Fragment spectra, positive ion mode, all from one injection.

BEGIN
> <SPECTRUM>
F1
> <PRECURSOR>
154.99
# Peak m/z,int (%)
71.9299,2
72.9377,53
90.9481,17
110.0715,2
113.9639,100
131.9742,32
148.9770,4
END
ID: Likely inorganic or metal-containing ion. Retention time: 2.7 min.

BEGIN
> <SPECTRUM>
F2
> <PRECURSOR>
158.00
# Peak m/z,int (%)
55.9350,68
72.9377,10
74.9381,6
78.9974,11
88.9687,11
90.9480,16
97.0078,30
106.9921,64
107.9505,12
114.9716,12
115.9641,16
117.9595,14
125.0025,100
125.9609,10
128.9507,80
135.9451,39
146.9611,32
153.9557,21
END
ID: Likely inorganic or metal-containing ion. Retention time: 2.7 min.

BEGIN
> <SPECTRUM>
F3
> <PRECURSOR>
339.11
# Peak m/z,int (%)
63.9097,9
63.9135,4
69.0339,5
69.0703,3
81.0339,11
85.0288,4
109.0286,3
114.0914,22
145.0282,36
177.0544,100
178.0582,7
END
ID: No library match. No confident formula. Small ions: 114.0914 C6H12NO+, 81.0339 C5H5O+, 69.0339 C4H5O+. Retention time: 2.7 min.

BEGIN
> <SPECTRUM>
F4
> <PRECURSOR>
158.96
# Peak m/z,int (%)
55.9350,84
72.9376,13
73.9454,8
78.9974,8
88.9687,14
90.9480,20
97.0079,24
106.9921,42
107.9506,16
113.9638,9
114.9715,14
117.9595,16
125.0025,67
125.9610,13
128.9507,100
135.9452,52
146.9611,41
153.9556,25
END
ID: Likely inorganic or metal-containing ion. Retention time: 2.7 min.

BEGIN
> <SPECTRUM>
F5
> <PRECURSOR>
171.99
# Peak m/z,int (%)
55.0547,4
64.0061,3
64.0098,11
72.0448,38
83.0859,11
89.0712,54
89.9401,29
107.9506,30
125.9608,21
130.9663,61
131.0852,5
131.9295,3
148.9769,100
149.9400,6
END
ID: Likely inorganic or metal-containing ion. Retention time: 2.8 min.

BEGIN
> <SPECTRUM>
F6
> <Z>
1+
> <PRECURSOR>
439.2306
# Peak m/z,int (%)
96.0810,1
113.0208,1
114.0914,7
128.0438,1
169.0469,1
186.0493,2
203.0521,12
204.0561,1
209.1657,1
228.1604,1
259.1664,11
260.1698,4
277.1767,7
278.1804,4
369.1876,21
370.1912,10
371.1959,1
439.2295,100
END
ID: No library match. No confident formula. Small ions: 114.0914 C6H12NO+. Retention time: 2.8 min.

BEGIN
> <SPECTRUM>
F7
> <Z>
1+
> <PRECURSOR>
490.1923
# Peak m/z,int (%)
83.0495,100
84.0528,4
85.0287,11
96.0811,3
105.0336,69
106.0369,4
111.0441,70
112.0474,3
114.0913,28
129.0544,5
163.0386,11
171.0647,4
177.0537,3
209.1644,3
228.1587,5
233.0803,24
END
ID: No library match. No confident formula. Small ions: 129.0544 C6H9O3+, 114.0913 C6H12NO+, 111.0441 C6H7O2+, 85.0287 C4H5O2+, 83.0495 C5H7O+. Retention time: 2.8 min.

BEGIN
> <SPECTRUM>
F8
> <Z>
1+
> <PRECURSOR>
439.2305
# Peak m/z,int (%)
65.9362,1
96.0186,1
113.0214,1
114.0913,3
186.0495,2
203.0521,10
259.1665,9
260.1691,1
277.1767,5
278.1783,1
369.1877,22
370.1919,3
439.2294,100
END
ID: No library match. No confident formula. Small ions: 114.0913 C6H12NO+. Retention time: 2.8 min.

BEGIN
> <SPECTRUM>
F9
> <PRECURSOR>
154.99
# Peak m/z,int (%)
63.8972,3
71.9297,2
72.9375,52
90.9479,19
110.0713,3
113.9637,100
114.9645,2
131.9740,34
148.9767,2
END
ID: Likely inorganic or metal-containing ion. Retention time: 2.8 min.

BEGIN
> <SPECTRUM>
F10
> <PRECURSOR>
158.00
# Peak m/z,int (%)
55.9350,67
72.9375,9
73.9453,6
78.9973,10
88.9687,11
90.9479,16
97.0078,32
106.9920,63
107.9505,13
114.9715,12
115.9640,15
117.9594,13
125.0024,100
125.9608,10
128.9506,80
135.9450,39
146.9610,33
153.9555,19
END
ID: Likely inorganic or metal-containing ion. Retention time: 2.8 min.

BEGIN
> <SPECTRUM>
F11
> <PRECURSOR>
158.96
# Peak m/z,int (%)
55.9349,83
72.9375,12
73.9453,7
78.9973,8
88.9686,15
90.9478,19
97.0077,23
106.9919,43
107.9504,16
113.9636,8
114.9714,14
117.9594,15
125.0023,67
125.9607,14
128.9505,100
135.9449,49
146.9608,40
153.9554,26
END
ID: Likely inorganic or metal-containing ion. Retention time: 2.8 min.

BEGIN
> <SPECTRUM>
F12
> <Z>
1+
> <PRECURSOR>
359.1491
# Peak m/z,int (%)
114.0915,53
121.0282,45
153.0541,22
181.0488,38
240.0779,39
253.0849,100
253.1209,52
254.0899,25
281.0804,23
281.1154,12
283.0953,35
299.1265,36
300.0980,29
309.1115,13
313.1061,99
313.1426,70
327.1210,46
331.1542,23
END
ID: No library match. No confident formula. Small ions: 121.0282 C7H5O2+, 114.0915 C6H12NO+. Retention time: 2.8 min.

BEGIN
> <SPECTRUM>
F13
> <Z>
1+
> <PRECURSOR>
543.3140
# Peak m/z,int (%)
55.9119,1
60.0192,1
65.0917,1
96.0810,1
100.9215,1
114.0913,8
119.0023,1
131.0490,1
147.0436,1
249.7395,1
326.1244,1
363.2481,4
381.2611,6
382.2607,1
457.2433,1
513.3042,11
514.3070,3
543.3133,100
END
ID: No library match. No confident formula. Small ions: 114.0913 C6H12NO+, 96.0810 C6H10N+. Retention time: 2.8 min.

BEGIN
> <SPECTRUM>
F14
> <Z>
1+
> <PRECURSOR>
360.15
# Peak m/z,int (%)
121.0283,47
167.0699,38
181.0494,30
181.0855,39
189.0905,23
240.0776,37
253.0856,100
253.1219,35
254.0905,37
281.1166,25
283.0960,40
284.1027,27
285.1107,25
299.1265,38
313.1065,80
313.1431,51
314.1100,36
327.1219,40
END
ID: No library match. No confident formula. Retention time: 2.8 min.

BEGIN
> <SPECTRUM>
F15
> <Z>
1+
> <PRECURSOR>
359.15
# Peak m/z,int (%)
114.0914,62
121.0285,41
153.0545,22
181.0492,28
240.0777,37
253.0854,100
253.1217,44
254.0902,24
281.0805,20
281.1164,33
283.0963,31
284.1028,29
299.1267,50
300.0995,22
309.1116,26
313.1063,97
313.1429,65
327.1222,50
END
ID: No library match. No confident formula. Small ions: 153.0545 C8H9O3+, 114.0914 C6H12NO+. Retention time: 2.9 min.

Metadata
Organism: Euphorbiaceae
Instrument: Q-Exactive Plus
Preparation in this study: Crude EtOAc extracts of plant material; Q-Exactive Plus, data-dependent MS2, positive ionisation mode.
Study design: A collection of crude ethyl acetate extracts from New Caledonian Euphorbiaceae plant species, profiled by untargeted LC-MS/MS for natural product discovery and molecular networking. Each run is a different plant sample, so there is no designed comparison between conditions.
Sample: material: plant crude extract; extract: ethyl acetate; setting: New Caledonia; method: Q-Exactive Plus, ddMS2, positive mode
Study: New Caledonian Euphorbiaceae part1
